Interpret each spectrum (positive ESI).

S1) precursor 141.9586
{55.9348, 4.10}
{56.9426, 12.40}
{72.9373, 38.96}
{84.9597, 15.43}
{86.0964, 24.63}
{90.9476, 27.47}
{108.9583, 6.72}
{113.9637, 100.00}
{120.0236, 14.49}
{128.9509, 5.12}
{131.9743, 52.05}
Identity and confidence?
Reads as inorganic or metal-containing ion. Confidence 0.80. Observed at 44 s.

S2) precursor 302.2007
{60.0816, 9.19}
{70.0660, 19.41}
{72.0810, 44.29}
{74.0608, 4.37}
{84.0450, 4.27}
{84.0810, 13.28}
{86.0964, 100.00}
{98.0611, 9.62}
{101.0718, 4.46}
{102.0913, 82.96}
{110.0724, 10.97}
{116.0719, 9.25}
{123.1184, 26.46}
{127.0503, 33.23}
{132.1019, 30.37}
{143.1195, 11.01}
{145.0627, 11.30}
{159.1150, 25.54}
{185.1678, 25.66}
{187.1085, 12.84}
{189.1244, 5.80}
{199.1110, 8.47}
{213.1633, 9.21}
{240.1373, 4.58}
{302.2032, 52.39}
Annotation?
Fragments with one fitting formula: 98.0611 C5H8NO+, 86.0964 C5H12N+, 84.0810 C5H10N+, 72.0810 C4H10N+, 70.0660 C4H8N+, 60.0816 C3H10N+. Observed at 47 s.

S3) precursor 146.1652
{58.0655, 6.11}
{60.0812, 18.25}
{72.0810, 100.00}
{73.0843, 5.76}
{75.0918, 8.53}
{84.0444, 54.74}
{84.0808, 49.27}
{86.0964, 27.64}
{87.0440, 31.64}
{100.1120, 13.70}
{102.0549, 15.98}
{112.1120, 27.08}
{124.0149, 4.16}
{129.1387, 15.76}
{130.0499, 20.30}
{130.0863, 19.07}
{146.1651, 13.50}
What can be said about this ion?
[M+H]+ of C7H19N3: spermidine, NCCCCNCCCN. Observed at 47 s.

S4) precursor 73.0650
{55.0547, 100.00} [C4H7+ (H2O lost)]
{56.0499, 20.39}
{56.0580, 6.54}
{57.0339, 4.87} [C3H5O+ (CH4 lost)]
{57.0577, 4.43}
{59.5215, 18.46}
{60.5202, 4.11}
{68.5266, 7.87}
{71.0293, 20.48}
{73.0650, 31.20} [C4H9O+ (precursor)]
What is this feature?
Ion C4H9O+, likely [M+H]+ of C4H8O; structure open. Class: Organooxygen compounds. Confidence 0.99. Observed at 48 s.
Chance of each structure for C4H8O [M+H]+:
- 2-methylpropanal, CC(C)C=O, p=39%
- Butanone, CCC(C)=O, p=11%
- something else, p=50%

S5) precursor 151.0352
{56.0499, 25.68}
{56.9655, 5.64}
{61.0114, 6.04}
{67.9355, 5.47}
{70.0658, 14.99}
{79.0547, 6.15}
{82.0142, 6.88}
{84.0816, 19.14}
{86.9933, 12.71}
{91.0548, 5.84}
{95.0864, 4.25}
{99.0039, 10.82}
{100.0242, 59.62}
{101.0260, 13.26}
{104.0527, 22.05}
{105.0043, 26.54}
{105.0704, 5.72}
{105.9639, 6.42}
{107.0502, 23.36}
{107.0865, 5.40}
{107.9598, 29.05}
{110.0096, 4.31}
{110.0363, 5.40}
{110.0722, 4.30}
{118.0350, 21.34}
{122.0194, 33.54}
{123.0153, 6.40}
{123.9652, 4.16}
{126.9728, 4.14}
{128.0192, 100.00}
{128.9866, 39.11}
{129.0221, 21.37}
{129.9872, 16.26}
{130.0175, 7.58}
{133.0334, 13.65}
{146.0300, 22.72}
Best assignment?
Likely magnesium adduct ion: MgC5H7N2O2+. A better scan would help confirm this. Confidence 0.77. Observed at 48 s.

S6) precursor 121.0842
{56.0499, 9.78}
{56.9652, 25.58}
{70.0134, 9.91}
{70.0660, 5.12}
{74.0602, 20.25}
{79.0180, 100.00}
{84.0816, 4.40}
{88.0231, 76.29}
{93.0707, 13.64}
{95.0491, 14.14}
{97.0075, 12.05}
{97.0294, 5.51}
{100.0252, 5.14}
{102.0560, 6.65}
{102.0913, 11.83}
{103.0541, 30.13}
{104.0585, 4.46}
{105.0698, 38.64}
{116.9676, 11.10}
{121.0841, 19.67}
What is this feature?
Fragments with one fitting formula: 74.0602 C3H8NO+. Observed at 48 s.

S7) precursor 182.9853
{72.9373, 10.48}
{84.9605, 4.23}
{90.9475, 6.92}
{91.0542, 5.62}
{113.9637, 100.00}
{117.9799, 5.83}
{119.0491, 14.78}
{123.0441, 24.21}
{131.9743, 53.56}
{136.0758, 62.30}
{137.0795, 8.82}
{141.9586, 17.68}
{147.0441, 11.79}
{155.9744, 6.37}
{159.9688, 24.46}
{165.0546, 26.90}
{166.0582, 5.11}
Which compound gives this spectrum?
Likely iron adduct ion: FeC5H7N2O2+. Confidence 0.77. Observed at 49 s.

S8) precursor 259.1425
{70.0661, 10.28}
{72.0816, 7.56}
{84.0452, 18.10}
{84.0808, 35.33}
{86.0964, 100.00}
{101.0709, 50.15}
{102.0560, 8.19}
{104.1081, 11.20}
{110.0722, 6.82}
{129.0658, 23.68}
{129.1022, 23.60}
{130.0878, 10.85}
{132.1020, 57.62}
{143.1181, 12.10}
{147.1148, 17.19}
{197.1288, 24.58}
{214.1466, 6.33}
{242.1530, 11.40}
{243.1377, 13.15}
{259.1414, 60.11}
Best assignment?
Fragments with one fitting formula: 104.1081 C5H14NO+, 102.0560 C4H8NO2+, 101.0709 C4H9N2O+, 86.0964 C5H12N+, 84.0808 C5H10N+, 84.0452 C4H6NO+, 72.0816 C4H10N+, 70.0661 C4H8N+. Candidate ion formulas, none certain: C15H19N2O2+, score 0.17. Observed at 49 s.

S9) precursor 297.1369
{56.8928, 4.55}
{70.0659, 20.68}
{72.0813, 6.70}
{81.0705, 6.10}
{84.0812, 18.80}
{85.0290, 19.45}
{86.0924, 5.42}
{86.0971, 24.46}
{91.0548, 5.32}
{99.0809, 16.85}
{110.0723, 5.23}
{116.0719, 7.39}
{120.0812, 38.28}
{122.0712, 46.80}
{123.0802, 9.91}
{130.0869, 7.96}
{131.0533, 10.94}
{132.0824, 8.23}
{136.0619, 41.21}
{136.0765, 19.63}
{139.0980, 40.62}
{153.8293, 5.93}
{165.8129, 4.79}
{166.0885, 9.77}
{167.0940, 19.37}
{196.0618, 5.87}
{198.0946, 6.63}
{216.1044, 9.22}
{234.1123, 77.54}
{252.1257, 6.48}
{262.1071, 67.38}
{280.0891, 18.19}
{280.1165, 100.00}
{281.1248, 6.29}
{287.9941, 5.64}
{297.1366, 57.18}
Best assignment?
Fragments with one fitting formula: 136.0765 C8H10NO+, 130.0869 C6H12NO2+, 120.0812 C8H10N+, 99.0809 C6H11O+, 91.0548 C7H7+, 86.0971 C5H12N+, 85.0290 C4H5O2+, 84.0812 C5H10N+, 81.0705 C6H9+, 72.0813 C4H10N+, 70.0659 C4H8N+. Observed at 50 s.

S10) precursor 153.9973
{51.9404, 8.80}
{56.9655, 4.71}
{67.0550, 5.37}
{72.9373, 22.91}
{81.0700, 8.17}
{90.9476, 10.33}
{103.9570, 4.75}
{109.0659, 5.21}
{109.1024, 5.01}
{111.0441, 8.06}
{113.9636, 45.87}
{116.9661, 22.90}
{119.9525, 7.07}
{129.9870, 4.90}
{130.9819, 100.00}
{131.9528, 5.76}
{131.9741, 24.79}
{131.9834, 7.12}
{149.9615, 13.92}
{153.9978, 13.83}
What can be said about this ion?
Reads as inorganic or metal-containing ion. Confidence 0.80. Observed at 51 s.

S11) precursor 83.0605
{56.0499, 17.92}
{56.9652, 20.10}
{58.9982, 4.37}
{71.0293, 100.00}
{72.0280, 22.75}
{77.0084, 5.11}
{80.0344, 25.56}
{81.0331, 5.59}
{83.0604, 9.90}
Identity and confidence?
Ion formula C4H7N2+; adduct and structure open. Possibly formed in the source. Some main peaks are unassigned, so the spectrum may be mixed. Observed at 51 s.

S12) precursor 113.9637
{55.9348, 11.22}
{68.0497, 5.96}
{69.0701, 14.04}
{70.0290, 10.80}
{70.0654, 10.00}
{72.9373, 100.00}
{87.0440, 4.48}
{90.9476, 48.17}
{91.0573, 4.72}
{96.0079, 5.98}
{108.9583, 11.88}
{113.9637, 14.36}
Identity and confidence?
Likely iron adduct ion: FeC2H4NO+. Confidence 0.97. Observed at 53 s.

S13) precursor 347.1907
{60.0452, 30.86} [C2H6NO+]
{70.0659, 28.08} [C4H8N+]
{72.0816, 41.38} [C4H10N+]
{74.0602, 60.21} [C3H8NO+]
{84.0451, 28.32} [C4H6NO+]
{84.0814, 26.12} [C5H10N+]
{86.0964, 100.00} [C5H12N+]
{87.0559, 13.57} [C3H7N2O+]
{102.0557, 14.15} [C4H8NO2+]
{105.0665, 9.42} [C3H9N2O2+]
{110.0724, 7.13}
{116.0714, 10.90} [C5H10NO2+]
{126.0565, 26.15}
{129.1039, 7.24}
{132.1031, 24.61}
{149.0614, 12.42}
{152.0592, 7.37}
{154.0518, 26.00} [C10H6N2+•]
{168.0672, 7.61}
{171.0785, 44.43} [C10H9N3+•]
{173.1300, 7.35}
{183.1147, 8.98}
{187.1470, 10.20}
{189.0874, 69.53} [C7H13N2O4+]
{198.0894, 8.45}
{200.1420, 8.33}
{201.1260, 7.77}
{213.1623, 9.93}
{216.1010, 33.33} [C13H14NO2+]
{217.0818, 53.37} [C8H13N2O5+]
{221.0826, 11.30}
{243.1369, 7.57}
{284.1624, 9.24} [C13H22N3O4+ (CH5NO2 lost)]
{329.0883, 7.57}
{329.1848, 11.65}
{339.2633, 7.18}
Which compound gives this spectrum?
Ion C14H27N4O6+, likely [M+H]+ of C14H26N4O6; structure open. Confidence 0.83. Observed at 54 s.

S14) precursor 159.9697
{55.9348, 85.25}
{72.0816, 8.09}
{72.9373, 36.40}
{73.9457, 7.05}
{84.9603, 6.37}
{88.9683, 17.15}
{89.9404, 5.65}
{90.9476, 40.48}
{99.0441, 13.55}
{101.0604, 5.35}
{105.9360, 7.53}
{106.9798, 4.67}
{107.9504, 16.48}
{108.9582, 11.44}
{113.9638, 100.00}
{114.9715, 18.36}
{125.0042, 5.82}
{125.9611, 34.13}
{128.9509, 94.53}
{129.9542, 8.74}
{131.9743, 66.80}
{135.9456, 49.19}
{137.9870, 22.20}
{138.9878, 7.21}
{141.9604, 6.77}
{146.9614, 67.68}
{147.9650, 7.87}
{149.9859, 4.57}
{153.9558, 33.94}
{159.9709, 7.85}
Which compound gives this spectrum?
Reads as inorganic or metal-containing ion. Confidence 0.80. Observed at 54 s.

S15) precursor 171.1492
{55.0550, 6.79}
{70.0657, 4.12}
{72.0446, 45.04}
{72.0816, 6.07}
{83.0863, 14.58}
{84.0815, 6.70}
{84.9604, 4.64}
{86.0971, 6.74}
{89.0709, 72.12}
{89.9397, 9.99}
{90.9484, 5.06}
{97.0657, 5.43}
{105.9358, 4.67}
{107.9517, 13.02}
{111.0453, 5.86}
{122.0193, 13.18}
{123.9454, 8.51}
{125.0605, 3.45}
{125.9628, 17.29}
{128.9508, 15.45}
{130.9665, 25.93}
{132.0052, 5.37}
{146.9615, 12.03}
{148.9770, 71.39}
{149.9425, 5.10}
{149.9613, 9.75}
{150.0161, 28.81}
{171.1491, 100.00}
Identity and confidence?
Tentatively 3-Cyclohexyl-1,1-dimethylurea, CN(C)C(=O)NC1CCCCC1 or a related isomer (C9H18N2O, [M+H]+). Observed at 54 s.

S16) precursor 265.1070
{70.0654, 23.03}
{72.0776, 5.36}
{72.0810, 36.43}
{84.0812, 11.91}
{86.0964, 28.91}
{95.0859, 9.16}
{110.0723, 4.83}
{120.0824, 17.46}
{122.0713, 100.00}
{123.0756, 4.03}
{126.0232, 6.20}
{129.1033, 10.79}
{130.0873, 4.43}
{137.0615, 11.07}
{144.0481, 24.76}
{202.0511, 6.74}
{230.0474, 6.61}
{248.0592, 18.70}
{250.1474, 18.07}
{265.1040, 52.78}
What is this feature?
Fragments with one fitting formula: 129.1033 C6H13N2O+, 95.0859 C7H11+, 86.0964 C5H12N+, 84.0812 C5H10N+, 72.0810 C4H10N+, 70.0654 C4H8N+. Observed at 56 s.

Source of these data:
Organism: Mus musculus
Acquired on: Q-Exactive
Preparation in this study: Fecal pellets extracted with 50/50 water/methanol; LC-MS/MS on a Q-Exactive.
Material: feces
Genotype: LDLR knockout
Treatment: intermittent hypoxia (IHH)
Latitude and longitude as deposited: 32.84 N, 117.26 W
Cage: 2
Time: collection 5
Extract: 50/50 water/methanol
Dose: 8 weeks
Setting: In chamber
Medium: high-fat diet
Data set: Mouse Fecal Metabolites
Tags: Mouse, Fecal, Feces
